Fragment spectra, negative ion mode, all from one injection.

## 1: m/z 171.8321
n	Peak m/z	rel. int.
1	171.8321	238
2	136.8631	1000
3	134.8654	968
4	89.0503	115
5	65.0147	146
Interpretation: Reads as inorganic or metal-containing ion. This scan alone may not settle the call. Confidence 0.78. Observed at 1160 s. Energy setting: 77.

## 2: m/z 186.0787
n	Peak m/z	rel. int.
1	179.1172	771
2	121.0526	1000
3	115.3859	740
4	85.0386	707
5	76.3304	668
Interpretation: The ion is C9H8N5-. This scan alone may not settle the call. Some main peaks are unassigned, so the spectrum may be mixed. Observed at 1161 s. Energy setting: 77.

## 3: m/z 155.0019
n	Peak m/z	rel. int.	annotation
1	82.9698	315
2	76.9702	1000	CHO2S- (loss of C2H6O3)
3	73.0823	352
4	71.0735	339
5	59.0139	388	C2H3O2- (loss of CH4O3S)
6	45.9941	361
Interpretation: Best ion formula, uncertain: C3H7O5S-. Confidence 0.51. Observed at 1161 s. Energy setting: 77.
Candidates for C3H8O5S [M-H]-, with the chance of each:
  methyl 2,2-dihydroxyethanesulfonate, COS(=O)(=O)CC(O)O 12%
  none of these 88%

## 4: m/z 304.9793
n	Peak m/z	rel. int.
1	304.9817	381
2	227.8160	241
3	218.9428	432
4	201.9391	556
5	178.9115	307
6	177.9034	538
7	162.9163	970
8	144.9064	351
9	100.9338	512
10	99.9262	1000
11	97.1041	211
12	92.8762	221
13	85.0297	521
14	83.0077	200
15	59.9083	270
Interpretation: Reads as inorganic or metal-containing ion. Confidence 0.80. Observed at 1155 s. Energy setting: 77.

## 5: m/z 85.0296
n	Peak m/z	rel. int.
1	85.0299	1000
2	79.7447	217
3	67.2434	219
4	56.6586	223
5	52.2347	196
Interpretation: Best ion formula, uncertain: C4H5O2-. This scan alone may not settle the call. Observed at 1159 s. Energy setting: 77.

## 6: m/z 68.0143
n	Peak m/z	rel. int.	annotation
1	68.0143	1000	precursor
2	54.8576	38
3	50.0038	541	C3N- (loss of H2O)
Interpretation: C3H2NO-; most likely C3H3NO as [M-H]-. No structure assigned. This scan alone may not settle the call. Confidence 0.90. Observed at 1158 s. Energy setting: 77.
Candidates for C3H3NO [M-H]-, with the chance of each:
  Propiolamide, C#CC(N)=O 9%
  3-oxopropanenitrile, N#CCC=O 7%
  2-aminocycloprop-2-en-1-one, Nc1cc1=O 6%
  Acetyl cyanide, CC(=O)C#N 5%
  none of these 73%

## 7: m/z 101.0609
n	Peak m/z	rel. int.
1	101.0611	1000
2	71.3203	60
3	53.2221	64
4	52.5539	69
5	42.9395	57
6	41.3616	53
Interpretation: The ion is C5H9O2-. This scan alone may not settle the call. Observed at 1156 s. Energy setting: 77.

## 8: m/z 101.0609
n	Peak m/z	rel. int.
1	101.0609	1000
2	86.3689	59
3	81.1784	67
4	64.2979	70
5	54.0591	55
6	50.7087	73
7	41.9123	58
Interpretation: The ion is C5H9O2-. This scan alone may not settle the call. Observed at 1160 s. Energy setting: 77.

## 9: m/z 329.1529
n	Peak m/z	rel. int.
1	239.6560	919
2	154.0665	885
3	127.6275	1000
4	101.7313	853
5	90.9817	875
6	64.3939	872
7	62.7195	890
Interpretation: Best ion formula, uncertain: C17H26ClO4-. This scan alone may not settle the call. Some main peaks are unassigned, so the spectrum may be mixed. Observed at 1155 s. Energy setting: 77.

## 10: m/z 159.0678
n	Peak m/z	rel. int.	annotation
1	159.0686	884	precursor
2	132.0574	786	C7H6N3- (loss of HCN)
3	123.9030	342
4	119.0494	810	C6H5N3-•
5	118.0414	691	C6H4N3- (loss of C2H3N)
6	116.9285	1000
7	114.9495	444
8	106.0417	480	C5H4N3- (loss of C3H3N)
9	99.9260	446
10	91.0308	358	C5H3N2- (loss of C3H4N2)
11	90.0098	453	C4N3- (loss of C4H7N)
12	65.0147	744	C3HN2- (loss of C5H6N2)
Interpretation: C8H7N4-; most likely C8H8N4 as [M-H]-. No structure assigned. Confidence 0.77. Observed at 1162 s. Energy setting: 77.

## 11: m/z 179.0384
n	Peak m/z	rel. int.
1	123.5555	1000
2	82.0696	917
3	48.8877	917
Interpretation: Best ion formula, uncertain: C6H11O4S-. This scan alone may not settle the call. Some main peaks are unassigned, so the spectrum may be mixed. Observed at 1158 s. Energy setting: 77.

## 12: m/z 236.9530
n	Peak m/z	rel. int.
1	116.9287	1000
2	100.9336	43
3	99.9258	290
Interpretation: Reads as inorganic or metal-containing ion. This scan alone may not settle the call. Confidence 0.78. Observed at 1162 s. Energy setting: 77.

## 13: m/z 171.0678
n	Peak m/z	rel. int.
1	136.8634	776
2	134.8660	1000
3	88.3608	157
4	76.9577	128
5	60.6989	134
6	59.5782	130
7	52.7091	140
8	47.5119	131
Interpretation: The ion is C9H7N4-. This scan alone may not settle the call. Some main peaks are unassigned, so the spectrum may be mixed. Observed at 1156 s. Energy setting: 77.

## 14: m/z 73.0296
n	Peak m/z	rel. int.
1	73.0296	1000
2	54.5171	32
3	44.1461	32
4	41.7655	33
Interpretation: Best ion formula, uncertain: C3H5O2-. This scan alone may not settle the call. Observed at 1161 s. Energy setting: 77.

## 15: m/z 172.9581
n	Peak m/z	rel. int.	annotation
1	154.9476	1000	C2H3O4S2- (loss of H2O)
2	76.9700	257	CHO2S- (loss of CH4O3S)
Interpretation: Best ion formula, uncertain: C2H5O5S2-. This scan alone may not settle the call. Confidence 0.84. Observed at 1161 s. Energy setting: 77.

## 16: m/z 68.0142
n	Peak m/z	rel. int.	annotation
1	68.0143	1000	precursor
2	56.5008	37
3	53.8925	32
4	53.1497	35
5	50.0037	521	C3N- (loss of H2O)
6	47.1104	38
Interpretation: C3H2NO-; most likely C3H3NO as [M-H]-. No structure assigned. This scan alone may not settle the call. Confidence 0.84. Observed at 1154 s. Energy setting: 77.
Candidates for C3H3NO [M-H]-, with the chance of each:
  2-aminocycloprop-2-en-1-one, Nc1cc1=O 18%
  Propiolamide, C#CC(N)=O 6%
  2-hydroxyprop-2-enenitrile, C=C(O)C#N 3%
  none of these 73%

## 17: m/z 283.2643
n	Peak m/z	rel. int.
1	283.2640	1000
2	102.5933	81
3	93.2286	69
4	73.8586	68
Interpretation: The ion is C18H35O2-. This scan alone may not settle the call. Observed at 1158 s. Energy setting: 77.

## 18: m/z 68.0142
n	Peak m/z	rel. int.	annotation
1	68.0143	1000	precursor
2	63.5495	78
3	52.2156	67
4	50.0037	714	C3N- (loss of H2O)
5	47.3230	68
6	44.7450	71
7	40.3702	63
Interpretation: C3H2NO-; most likely C3H3NO as [M-H]-. No structure assigned. This scan alone may not settle the call. Confidence 0.84. Observed at 1161 s. Energy setting: 77.

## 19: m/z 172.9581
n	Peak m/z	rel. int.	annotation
1	172.9575	58	precursor
2	154.9476	1000	C2H3O4S2- (loss of H2O)
3	76.9702	258	CHO2S- (loss of CH4O3S)
4	46.4612	43
Interpretation: Best ion formula, uncertain: C2H5O5S2-. This scan alone may not settle the call. Confidence 0.84. Observed at 1157 s. Energy setting: 77.

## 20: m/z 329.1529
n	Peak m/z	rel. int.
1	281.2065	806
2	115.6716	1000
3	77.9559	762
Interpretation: Best ion formula, uncertain: C17H26ClO4-. This scan alone may not settle the call. Some main peaks are unassigned, so the spectrum may be mixed. Observed at 1159 s. Energy setting: 77.

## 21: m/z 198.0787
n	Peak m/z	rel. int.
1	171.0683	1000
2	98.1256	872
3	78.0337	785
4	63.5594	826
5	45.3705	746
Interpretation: Best ion formula, uncertain: C10H8N5-. Some main peaks are unassigned, so the spectrum may be mixed. Observed at 1156 s. Energy setting: 77.

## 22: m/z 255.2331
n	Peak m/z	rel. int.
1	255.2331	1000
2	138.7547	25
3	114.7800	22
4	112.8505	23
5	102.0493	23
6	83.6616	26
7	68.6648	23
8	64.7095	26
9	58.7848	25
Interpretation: Best ion formula, uncertain: C16H31O2-. This scan alone may not settle the call. Observed at 1159 s. Energy setting: 77.

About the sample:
Species: Escherichia coli
Acquired on: Thermo Orbitrap Exploris 240
This injection: material: bacterial cell pellet; treatment: untreated growth control; strain: clinical isolate; time: 4 h
Project: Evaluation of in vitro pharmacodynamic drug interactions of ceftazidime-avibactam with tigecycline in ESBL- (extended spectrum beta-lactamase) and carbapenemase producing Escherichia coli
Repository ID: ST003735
